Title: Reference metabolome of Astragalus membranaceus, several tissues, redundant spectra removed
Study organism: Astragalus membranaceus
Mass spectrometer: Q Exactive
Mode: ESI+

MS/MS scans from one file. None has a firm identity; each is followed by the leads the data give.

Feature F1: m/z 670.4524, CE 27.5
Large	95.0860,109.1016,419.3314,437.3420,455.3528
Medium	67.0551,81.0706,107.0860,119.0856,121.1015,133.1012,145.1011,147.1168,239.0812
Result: C36H64NO10+; most likely C36H60O10 as [M+NH4]+. No structure assigned.
Peaks: 67.0551 C5H7+; 81.0706 C6H9+; 95.0860 C7H11+; 107.0860 C8H11+; 109.1016 C8H13+; 119.0856 C9H11+; 121.1015 C9H13+; 133.1012 C10H13+; 145.1011 C11H13+; 147.1168 C11H15+

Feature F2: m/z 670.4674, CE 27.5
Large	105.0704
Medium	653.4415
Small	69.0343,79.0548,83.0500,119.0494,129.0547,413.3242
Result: C40H64NO7+; most likely C40H60O7 as [M+NH4]+. No structure assigned.
Peaks: 83.0500 C5H7O+; 105.0704 C8H9+; 653.4415 C40H61O7+ (NH3 lost)
Chance of each structure for C40H60O7 [M+NH4]+: 48% CCCCCCCCCCCCCCCCCC(=O)OCC(O)C1OC(c2ccc(C)cc2)OC2COC(c3ccc(C)cc3)OC21; 52% none of these

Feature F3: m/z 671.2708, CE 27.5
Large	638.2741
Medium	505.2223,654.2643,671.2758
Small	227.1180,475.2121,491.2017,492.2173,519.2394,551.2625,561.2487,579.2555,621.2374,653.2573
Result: Formula candidates: C36H39N4O9+ 0.32. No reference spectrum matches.

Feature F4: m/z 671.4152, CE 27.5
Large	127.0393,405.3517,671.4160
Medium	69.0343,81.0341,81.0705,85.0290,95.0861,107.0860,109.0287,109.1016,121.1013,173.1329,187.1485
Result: Tentative composition C39H59O9+.
Peaks: 69.0343 C4H5O+; 81.0341 C5H5O+; 81.0705 C6H9+; 85.0290 C4H5O2+; 95.0861 C7H11+; 107.0860 C8H11+; 109.0287 C6H5O2+; 109.1016 C8H13+; 121.1013 C9H13+; 127.0393 C6H7O3+; 173.1329 C13H17+; 187.1485 C14H19+; 405.3517 C30H45+; 671.4160 precursor

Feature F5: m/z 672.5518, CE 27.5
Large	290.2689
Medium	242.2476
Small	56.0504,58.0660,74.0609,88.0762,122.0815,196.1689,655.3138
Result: Formula candidates: C37H74N3O7+ 0.59. Assuming C37H74N3O7+: main product ions: 290.2689 C16H36NO3+, 242.2476 C15H32NO+, 122.0815 C4H12NO3+, 74.0609 C3H8NO+. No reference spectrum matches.

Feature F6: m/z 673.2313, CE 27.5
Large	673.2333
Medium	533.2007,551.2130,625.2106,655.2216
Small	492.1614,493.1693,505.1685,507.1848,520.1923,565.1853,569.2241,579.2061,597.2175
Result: Precursor loses H2O to 655.2216, C6H12O6 to 493.1693. Formula candidates: C29H36F3N4O11+ 0.49; C33H39FN2O10P+ 0.49. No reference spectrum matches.

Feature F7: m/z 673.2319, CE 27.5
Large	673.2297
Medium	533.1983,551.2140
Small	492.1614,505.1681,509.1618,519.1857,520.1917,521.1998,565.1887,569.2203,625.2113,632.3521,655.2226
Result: Precursor loses H2O to 655.2226. Formula candidates: C29H36F3N4O11+ 0.87; C35H37N4O8S+ 0.09. If right, neutral C29H35F3N4O11, [M+H]+. Assuming C29H36F3N4O11+: peaks explained: 655.2226 C29H34F3N4O10+, 625.2113 C28H32F3N4O9+. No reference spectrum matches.

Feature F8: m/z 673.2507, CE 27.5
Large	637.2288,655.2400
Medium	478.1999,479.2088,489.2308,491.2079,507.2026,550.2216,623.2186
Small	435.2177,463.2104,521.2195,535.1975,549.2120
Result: C35H37N4O10+; most likely C35H36N4O10 as [M+H]+. No structure assigned.
Peaks: 549.2120 C31H33O9+; 637.2288 C35H33N4O8+ (2 H2O lost); 655.2400 C35H35N4O9+ (H2O lost)
Chance of each structure for C35H36N4O10 [M+H]+: 37% Cc1cc(O)c2c(c1)C(=O)c1c(c3c4c5c(nccc15)NCC(O)C1(CCCC1)C1=CC5(OC(CC4)(O3)C(O)C(O)C5O)C(O)NN1)C2=O; 3% Cc1cc(O)c2c(c1)C(O)c1c(c3cc4c(nccc14)NCC(O)C1(CCCC1)C1=C4C=CC5(O3)OC4(C(O)NN1)C(O)C(O)C5O)C2=O (in silico); 60% none of these

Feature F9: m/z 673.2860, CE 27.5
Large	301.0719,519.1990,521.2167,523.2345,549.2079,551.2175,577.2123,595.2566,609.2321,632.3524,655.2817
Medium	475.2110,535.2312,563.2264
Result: No confident formula. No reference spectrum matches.

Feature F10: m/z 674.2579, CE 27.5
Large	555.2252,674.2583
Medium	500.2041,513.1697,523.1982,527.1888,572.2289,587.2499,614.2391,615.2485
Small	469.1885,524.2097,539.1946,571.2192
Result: Precursor loses C2H4O2 to 614.2391. Formula candidates: C35H41NNaO11+ 0.11. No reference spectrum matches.

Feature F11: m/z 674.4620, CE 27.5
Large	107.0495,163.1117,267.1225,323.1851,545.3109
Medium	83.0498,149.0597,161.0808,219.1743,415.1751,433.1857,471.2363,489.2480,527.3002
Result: [M+NH4]+ of C39H60O8, probably CC(C)(C)c1cc(CCC(=O)OCC(CO)(CO)COC(=O)CCc2cc(C(C)(C)C)c(O)c(C(C)(C)C)c2)cc(C(C)(C)C)c1O.
Peaks: 83.0498 C5H7O+; 107.0495 C7H7O+ hydroxybenzyl; 149.0597 C9H9O2+; 161.0808 C7H13O4+; 163.1117 C11H15O+; 219.1743 C15H23O+ (piece *Cc1cc(C(C)(C)C)c(O)c(C(C)(C)C)c1); 267.1225 C14H19O5+; 323.1851 C18H27O5+; 433.1857 C23H29O8+; 489.2480 C27H37O8+; 545.3109 C31H45O8+
Chance of each structure for C39H60O8 [M+NH4]+: 76% CC(C)(C)c1cc(CCC(=O)OCC(CO)(CO)COC(=O)CCc2cc(C(C)(C)C)c(O)c(C(C)(C)C)c2)cc(C(C)(C)C)c1O; 24% none of these

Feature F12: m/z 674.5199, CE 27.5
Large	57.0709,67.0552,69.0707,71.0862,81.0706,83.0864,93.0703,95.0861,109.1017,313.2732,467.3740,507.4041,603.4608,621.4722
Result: By mass alone: 109.1017 C8H13+, 95.0861 C7H11+, 93.0703 C7H9+, 81.0706 C6H9+, 71.0862 C5H11+. No confident formula. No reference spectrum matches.

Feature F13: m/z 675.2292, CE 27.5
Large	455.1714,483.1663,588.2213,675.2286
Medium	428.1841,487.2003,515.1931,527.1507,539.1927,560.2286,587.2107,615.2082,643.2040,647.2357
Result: Precursor loses CO to 647.2357, CH4O to 643.2040, C2H4O2 to 615.2082. Formula candidates: C34H35N4O11+ 0.23. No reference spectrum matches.

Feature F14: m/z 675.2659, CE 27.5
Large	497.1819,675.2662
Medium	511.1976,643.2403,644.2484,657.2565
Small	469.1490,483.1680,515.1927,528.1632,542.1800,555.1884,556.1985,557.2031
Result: Precursor loses H2O to 657.2565, CH4O to 643.2403. Formula candidates: C32H40FN4O11+ 0.74; C35H39N4O10+ 0.25. If right, neutral C32H39FN4O11, [M+H]+. Assuming C32H40FN4O11+: peaks explained: 657.2565 C32H38FN4O10+, 643.2403 C31H36FN4O10+, 556.1985 C29H31FNO9+, 469.1490 C25H25O9+. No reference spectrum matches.

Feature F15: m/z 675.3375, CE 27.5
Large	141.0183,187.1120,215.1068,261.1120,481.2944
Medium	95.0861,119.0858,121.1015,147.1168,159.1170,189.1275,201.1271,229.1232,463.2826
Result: Tentative composition C36H51O12+.
Peaks: 95.0861 C7H11+; 119.0858 C9H11+; 121.1015 C9H13+; 141.0183 C6H5O4+; 147.1168 C11H15+; 159.1170 C12H15+; 187.1120 C13H15O+; 189.1275 C13H17O+; 201.1271 C14H17O+; 215.1068 C14H15O2+; 229.1232 C15H17O2+; 261.1120 C15H17O4+; 481.2944 C30H41O5+

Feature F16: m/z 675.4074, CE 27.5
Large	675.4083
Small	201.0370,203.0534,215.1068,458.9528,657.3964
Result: C36H60NaO10+; most likely C36H60O10 as [M+Na]+. No structure assigned.
Peaks: 201.0370 C6H10NaO6+; 203.0534 C6H12NaO6+; 215.1068 C14H15O2+; 657.3964 C36H58NaO9+ (H2O lost); 675.4083 precursor
Chance of each structure for C36H60O10 [M+Na]+: 10% CC(C)(O)C1CCC(C)(C2C(O)CC3(C)C4CCC5C(C)(C)C(OC6OC(CO)C(O)C(O)C6O)CCC56CC46CCC23CO)O1; 4% Bryonioside D, CC(CCC(O)C(C)(C)O)C1CCC2(C)C3CC4OC45C(CCC(OC4OC(CO)C(O)C(O)C4O)C5(C)C)C3(C)C(=O)CC12C; 86% none of these

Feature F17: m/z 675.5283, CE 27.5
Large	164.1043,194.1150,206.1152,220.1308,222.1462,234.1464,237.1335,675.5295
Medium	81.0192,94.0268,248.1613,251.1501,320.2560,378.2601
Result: No confident formula. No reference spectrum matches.

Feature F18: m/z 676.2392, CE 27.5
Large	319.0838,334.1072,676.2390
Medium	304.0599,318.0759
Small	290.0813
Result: Formula candidates: C36H38NO12+ 0.59. Assuming C36H38NO12+: fragment formulas: 334.1072 C20H16NO4+, 318.0759 C19H12NO4+, 304.0599 C18H10NO4+, 290.0813 C18H12NO3+. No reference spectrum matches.

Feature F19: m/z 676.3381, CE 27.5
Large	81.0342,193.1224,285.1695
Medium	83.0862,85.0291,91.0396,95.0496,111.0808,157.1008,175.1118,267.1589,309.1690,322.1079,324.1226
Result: By mass alone: 111.0808 C7H11O+, 95.0496 C6H7O+, 91.0396 C3H7O3+, 85.0291 C4H5O2+, 83.0862 C6H11+, 81.0342 C5H5O+. Formula candidates: C41H46N3O6+ 0.11. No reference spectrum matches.

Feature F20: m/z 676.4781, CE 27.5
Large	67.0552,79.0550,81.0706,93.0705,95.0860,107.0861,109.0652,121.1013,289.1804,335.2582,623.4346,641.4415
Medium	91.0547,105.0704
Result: C39H66NO8+; most likely C39H62O8 as [M+NH4]+. No structure assigned.
Peaks: 67.0552 C5H7+; 79.0550 C6H7+; 81.0706 C6H9+; 91.0547 C7H7+; 93.0705 C7H9+; 95.0860 C7H11+; 105.0704 C8H9+; 107.0861 C8H11+; 109.0652 C7H9O+; 121.1013 C9H13+; 289.1804 C18H25O3+; 335.2582 C21H35O3+; 641.4415 C39H61O7+ (H2O + NH3 lost)

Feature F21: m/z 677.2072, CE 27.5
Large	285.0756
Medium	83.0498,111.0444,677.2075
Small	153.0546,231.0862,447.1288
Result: Tentatively COc1ccc(-c2cc(=O)c3c(O)cc(OC4OC(COC5OC(C)C(OC(C)=O)C(O)C5OC(C)=O)C(O)C(O)C4O)cc3o2)cc1 or a related isomer (C32H36O16, [M+H]+).
Peaks: 83.0498 C5H7O+; 111.0444 C6H7O2+; 153.0546 C8H9O3+; 231.0862 C10H15O6+; 285.0756 C16H13O5+; 447.1288 C22H23O10+; 677.2075 precursor

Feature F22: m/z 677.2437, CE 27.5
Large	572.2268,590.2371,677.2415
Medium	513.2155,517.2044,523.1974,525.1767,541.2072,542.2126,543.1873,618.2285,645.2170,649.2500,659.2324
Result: C33H41O15+; most likely C33H40O15 as [M+H]+. No structure assigned.
Peaks: 523.1974 C29H31O9+; 525.1767 C28H29O10+; 541.2072 C29H33O10+; 543.1873 C28H31O11+; 572.2268 C30H36O11+•; 590.2371 C30H38O12+•; 645.2170 C32H37O14+ (CH4O lost); 649.2500 C32H41O14+ (CO lost); 659.2324 C33H39O14+ (H2O lost); 677.2415 precursor

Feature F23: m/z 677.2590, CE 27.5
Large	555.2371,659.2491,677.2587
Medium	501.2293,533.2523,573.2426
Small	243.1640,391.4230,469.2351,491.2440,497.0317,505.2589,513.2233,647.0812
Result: Precursor loses H2O to 659.2491, C6H8O6 to 501.2293. No confident formula. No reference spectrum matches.

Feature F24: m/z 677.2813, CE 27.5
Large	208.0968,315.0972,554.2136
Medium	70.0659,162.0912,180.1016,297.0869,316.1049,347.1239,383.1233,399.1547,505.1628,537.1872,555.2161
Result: No confident formula. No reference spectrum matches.

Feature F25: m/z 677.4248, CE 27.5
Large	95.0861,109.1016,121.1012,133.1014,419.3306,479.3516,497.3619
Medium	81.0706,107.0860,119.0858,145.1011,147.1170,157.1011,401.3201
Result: Precursor loses C6H12O6 to 497.3619. Formula candidates: C38H61O10+ 0.88. If right, neutral C38H60O10, [M+H]+. Assuming C38H61O10+: fragments: 497.3619 C32H49O4+, 479.3516 C32H47O3+, 419.3306 C30H43O+, 157.1011 C12H13+, 147.1170 C11H15+, 145.1011 C11H13+, 133.1014 C10H13+, 121.1012 C9H13+, 119.0858 C9H11+, 109.1016 C8H13+, 107.0860 C8H11+, 95.0861 C7H11+, 81.0706 C6H9+. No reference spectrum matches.

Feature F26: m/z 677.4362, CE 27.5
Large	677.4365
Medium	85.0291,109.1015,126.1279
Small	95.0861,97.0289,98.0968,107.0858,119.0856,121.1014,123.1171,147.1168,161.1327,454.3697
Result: By mass alone: 161.1327 C12H17+, 147.1168 C11H15+, 126.1279 C8H16N+, 123.1171 C9H15+, 121.1014 C9H13+, 119.0856 C9H11+, 109.1015 C8H13+, 107.0858 C8H11+, 98.0968 C6H12N+, 97.0289 C5H5O2+, 95.0861 C7H11+, 85.0291 C4H5O2+. Formula candidates: C37H61N2O9+ 0.20. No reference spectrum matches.

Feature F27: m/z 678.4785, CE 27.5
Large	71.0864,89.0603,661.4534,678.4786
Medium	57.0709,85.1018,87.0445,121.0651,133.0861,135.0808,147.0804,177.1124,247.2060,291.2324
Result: Tentatively CC(C)CCCCCCc1ccc(OCCOCCOCCOCCOCCOCCOCCOCCOCCOCCO)cc1 or a related isomer (C35H64O11, [M+NH4]+). Class: Phenol ethers.
Peaks: 57.0709 C4H9+; 71.0864 C5H11+; 85.1018 C6H13+; 87.0445 C4H7O2+; 89.0603 C4H9O2+; 121.0651 C8H9O+; 133.0861 C6H13O3+; 135.0808 C9H11O+; 147.0804 C10H11O+; 177.1124 C8H17O4+; 247.2060 C17H27O+; 291.2324 C19H31O2+; 661.4534 C35H65O11+ (NH3 lost); 678.4786 precursor
Chance of each structure for C35H64O11 [M+NH4]+: 29% CCCCCCCCCc1ccc(OCCOCCOCCOCCOCCOCCOCCOCCOCCOCCO)cc1; 14% CCCCCCC(C)(C)c1ccc(OCCOCCOCCOCCOCCOCCOCCOCCOCCOCCO)cc1; 6% CC(C)C(C)CC(C)(C)c1ccc(OCCOCCOCCOCCOCCOCCOCCOCCOCCOCCO)cc1; 3% CC(C)CCCCCCc1ccc(OCCOCCOCCOCCOCCOCCOCCOCCOCCOCCO)cc1; 48% none of these

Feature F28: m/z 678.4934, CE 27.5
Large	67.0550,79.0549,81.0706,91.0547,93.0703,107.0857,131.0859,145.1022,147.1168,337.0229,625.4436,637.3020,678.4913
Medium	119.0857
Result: By mass alone: 147.1168 C11H15+, 131.0859 C10H11+, 119.0857 C9H11+, 107.0857 C8H11+, 93.0703 C7H9+, 91.0547 C7H7+, 81.0706 C6H9+, 79.0549 C6H7+. Commonly read as 91.0547 (benzyl or tropylium), though other structures fit. No confident formula. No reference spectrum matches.

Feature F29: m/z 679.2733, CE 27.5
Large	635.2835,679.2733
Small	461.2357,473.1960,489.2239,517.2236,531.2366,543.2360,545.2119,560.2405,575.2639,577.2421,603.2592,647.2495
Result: Tentative composition C36H40N4NaO8+.
Peaks: 635.2835 C35H40N4NaO6+ (CO2 lost); 647.2495 C35H36N4NaO7+ (CH4O lost); 679.2733 precursor
Chance of each structure for C36H40N4O8 [M+Na]+: 8% Cc1c2[nH]c(c1CCC(=O)O)C=c1[nH]c(c(CCC(=O)O)c1C)=Cc1[nH]c(c(CCC(=O)O)c1C)C=c1[nH]c(c(CCC(=O)O)c1C)=C2; 4% CCc1c(C)c2cc3[nH]c(cc4nc(c(CC(=O)OC)c5nc(cc1[nH]2)C(C)=C5C(=O)OC)C(CCC(=O)OC)C4C)c(C)c3C(=O)O; 88% none of these
